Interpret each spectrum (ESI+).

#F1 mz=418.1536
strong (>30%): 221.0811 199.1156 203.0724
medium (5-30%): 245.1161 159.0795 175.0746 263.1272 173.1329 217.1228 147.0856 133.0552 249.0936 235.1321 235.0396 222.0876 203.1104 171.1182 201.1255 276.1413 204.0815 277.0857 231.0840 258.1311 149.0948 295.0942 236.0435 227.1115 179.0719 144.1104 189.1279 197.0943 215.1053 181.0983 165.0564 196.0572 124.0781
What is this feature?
By mass alone: 173.1329 C13H17+, 171.1182 C13H15+. Observed at 140 s.

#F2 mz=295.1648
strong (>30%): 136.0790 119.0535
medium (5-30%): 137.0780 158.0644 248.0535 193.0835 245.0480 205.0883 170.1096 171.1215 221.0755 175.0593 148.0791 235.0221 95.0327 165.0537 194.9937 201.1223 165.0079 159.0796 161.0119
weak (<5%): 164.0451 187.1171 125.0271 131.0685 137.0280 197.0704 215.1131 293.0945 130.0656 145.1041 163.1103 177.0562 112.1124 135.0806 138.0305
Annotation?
Ion C15H23N2O4+, likely [M+H]+ of C15H22N2O4; structure open. Much of the strong signal is not assigned to this ion. Observed at 98 s.

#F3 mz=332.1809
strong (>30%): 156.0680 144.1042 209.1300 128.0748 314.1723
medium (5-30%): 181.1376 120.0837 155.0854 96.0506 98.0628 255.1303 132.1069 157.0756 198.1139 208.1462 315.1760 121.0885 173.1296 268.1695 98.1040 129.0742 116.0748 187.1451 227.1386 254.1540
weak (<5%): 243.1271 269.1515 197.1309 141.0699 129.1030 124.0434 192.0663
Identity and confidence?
Ion C14H26N3O6+, likely [M+H]+ of C14H25N3O6; structure open. Observed at 137 s.

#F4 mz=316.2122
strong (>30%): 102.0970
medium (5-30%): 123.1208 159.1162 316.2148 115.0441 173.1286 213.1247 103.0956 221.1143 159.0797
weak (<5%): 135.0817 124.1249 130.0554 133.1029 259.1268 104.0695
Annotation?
Ion formula probably C16H30NO5+. This scan alone may not settle the call. Much of the strong signal is not assigned to this ion. Observed at 141 s.

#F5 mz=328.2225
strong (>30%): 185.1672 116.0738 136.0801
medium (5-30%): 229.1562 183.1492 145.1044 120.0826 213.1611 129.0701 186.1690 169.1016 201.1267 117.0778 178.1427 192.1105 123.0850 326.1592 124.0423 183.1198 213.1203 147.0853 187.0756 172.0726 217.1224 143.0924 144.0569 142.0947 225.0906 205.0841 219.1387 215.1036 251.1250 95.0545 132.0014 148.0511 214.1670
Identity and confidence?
Ion C16H30N3O4+, likely [M+H]+ of C16H29N3O4; structure open. Much of the strong signal is not assigned to this ion. Observed at 145 s.

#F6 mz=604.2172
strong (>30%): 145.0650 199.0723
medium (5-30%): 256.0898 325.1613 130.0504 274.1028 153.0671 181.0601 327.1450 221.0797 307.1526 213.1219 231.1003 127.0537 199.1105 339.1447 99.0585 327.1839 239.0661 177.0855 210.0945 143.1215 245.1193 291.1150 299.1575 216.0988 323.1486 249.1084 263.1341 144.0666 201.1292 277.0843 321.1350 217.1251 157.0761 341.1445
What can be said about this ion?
By mass alone: 157.0761 C10H9N2+, 144.0666 C6H10NO3+, 130.0504 C5H8NO3+. Observed at 146 s.

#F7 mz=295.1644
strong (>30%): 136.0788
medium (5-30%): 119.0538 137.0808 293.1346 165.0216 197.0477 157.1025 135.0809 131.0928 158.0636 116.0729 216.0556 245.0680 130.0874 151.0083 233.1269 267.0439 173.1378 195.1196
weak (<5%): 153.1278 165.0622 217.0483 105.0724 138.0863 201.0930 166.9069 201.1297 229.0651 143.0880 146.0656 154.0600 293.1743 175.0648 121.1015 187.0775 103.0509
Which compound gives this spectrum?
The ion is C15H23N2O4+. Much of the strong signal is not assigned to this ion. Observed at 100 s.

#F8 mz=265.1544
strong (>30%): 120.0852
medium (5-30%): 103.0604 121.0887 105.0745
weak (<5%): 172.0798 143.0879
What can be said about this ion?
Ion formula probably C14H21N2O3+. Much of the strong signal is not assigned to this ion. Observed at 95 s.

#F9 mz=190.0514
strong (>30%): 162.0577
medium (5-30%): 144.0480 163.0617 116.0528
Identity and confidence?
Ion formula probably C7H12NO3S+. The call may need more than this one scan. Observed at 74 s.

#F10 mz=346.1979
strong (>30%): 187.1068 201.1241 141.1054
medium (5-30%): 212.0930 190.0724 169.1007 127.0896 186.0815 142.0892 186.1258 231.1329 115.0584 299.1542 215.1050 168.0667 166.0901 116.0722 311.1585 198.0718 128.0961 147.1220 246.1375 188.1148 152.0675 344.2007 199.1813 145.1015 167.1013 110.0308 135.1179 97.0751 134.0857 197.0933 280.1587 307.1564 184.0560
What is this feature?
Ion formula probably C15H28N3O6+. This scan alone may not settle the call. Observed at 143 s.

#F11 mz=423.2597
strong (>30%): 213.1251 [C10H17N2O3+] 310.1772 [C15H24N3O4+] 136.0774 [C8H10NO+]
medium (5-30%): 211.1423 [C6H19N4O4+] 195.1117 183.1539 311.1781 184.1560 299.1126 98.0628 214.1301 120.0881 196.1444 [C10H18N3O+] 191.1186 [C11H15N2O+] 144.0716 187.0730 [C7H11N2O4+] 263.1268 126.0643 241.1534 [C7H21N4O5+] 159.1207 189.1234 [C8H17N2O3+] 199.0735 [C8H11N2O4+] 267.0652 116.0770 193.0788 182.0889 214.1557 [C10H20N3O2+] 401.2840 357.0902 183.1190 [C14H15+] 147.0810 [C10H11O+] 308.1898 214.9413 216.1523 223.0756 [C15H11O2+] 187.0200
Best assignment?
Ion formula probably C21H35N4O5+. Confidence 0.84. Observed at 132 s.
Structure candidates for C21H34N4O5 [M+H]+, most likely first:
  CCC(C)C(N)C(=O)N1CCCC1C(=O)N1CCCC1C(=O)N1CCCC1C(=O)O (in silico) 0.05
  CC(C)CC(N)C(=O)N1CCCC1C(=O)N1CCCC1C(=O)N1CCCC1C(=O)O (in silico) 0.05
  something else 0.90

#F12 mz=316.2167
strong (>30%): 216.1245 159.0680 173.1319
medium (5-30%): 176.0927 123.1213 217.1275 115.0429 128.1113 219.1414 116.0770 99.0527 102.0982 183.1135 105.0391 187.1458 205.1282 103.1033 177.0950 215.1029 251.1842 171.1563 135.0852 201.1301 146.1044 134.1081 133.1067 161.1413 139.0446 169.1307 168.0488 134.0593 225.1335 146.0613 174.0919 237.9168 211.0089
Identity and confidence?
By mass alone: 161.1413 C6H17N4O+. Observed at 90 s.

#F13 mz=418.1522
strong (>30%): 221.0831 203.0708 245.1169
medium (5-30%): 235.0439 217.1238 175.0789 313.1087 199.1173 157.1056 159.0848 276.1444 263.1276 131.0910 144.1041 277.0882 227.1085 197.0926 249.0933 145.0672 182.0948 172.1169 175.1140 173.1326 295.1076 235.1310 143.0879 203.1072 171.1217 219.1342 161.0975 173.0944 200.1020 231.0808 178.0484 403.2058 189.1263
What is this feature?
No annotation. Observed at 141 s.

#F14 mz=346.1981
strong (>30%): 187.1091 [C8H15N2O3+] 142.0895 201.1253 [C9H17N2O3+] 141.1060
medium (5-30%): 186.1258 166.0918 212.0932 [C10H14NO4+] 190.0746 [C10H10N2O2+•] 152.0738 198.0753 169.1001 186.0782 [C8H12NO4+] 188.1161 200.1379 132.1062 183.1145 [C9H15N2O2+] 231.0953 214.0782 127.0904 215.1114 162.0788 175.0788 330.1974 168.0608 144.1052 155.1198 181.1140 159.0947 126.0518 197.0979 [C14H13O+] 209.0877 285.1394 163.1156 173.1299 [C8H17N2O2+] 156.1066 199.1758
Best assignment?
Ion formula probably C15H28N3O6+. This scan alone may not settle the call. Confidence 0.79. Observed at 142 s.
Structure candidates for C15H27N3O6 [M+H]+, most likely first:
  Leu-Asp-Val, CC(C)CC(N)C(=O)NC(CC(=O)O)C(=O)NC(C(=O)O)C(C)C 0.10
  Val-Asp-Ile, CCC(C)C(NC(=O)C(CC(=O)O)NC(=O)C(N)C(C)C)C(=O)O 0.05
  Ile-Asp-Val, CCC(C)C(N)C(=O)NC(CC(=O)O)C(=O)NC(C(=O)O)C(C)C 0.04
  Val-Asp-Leu, CC(C)CC(NC(=O)C(CC(=O)O)NC(=O)C(N)C(C)C)C(=O)O 0.03
  Asp-Val-Leu, CC(C)CC(NC(=O)C(NC(=O)C(N)CC(=O)O)C(C)C)C(=O)O 0.03
  something else 0.75

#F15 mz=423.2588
strong (>30%): 213.1252 [C10H17N2O3+]
medium (5-30%): 183.1506 [C10H19N2O+] 310.1758 [C15H24N3O4+] 214.1308 211.1463 [C11H19N2O2+] 120.0816 [C8H10N+] 136.0775 215.1375 195.1178 [C15H15+] 126.0610 177.1138 99.0718 167.1245 184.1535 237.1226 144.1034 [C7H14NO2+] 225.1197 [C6H17N4O5+] 151.1302 203.0835 [C11H11N2O2+] 229.0989 [C13H13N2O2+]
weak (<5%): 146.0945 292.1583 276.1570 [C11H22N3O5+] 116.0760 299.0274 223.0569 165.0629 137.0811 277.1119 196.1366 209.0767 238.1633 259.1402 [C10H19N4O4+] 376.0876 297.1129 131.1235
Annotation?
Ion formula probably C21H35N4O5+. Confidence 0.84. Observed at 133 s.
Structure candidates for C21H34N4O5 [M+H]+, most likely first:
  CC(C)CC(N)C(=O)N1CCCC1C(=O)N1CCCC1C(=O)N1CCCC1C(=O)O (in silico) 0.05
  CCC(C)C(N)C(=O)N1CCCC1C(=O)N1CCCC1C(=O)N1CCCC1C(=O)O (in silico) 0.05
  CCC(C)C(NC(=O)C1CCCN1)C(=O)N1CCCC1C(=O)N1CCCC1C(=O)O (in silico) 0.03
  something else 0.87

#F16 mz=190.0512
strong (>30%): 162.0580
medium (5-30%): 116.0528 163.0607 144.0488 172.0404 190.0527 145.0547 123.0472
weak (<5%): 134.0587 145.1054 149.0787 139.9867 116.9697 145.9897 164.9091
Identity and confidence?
Losses from the precursor: CO to 162.0580, C2H2O3 to 116.0528. Observed at 73 s.

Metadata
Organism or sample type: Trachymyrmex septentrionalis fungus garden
Mass spectrometer: maXis
Material: fungus garden
Time: day 2
Treatment: Trichoderma sp. JKS1884
Extract: dichloromethane:methanol 2:1
Dataset: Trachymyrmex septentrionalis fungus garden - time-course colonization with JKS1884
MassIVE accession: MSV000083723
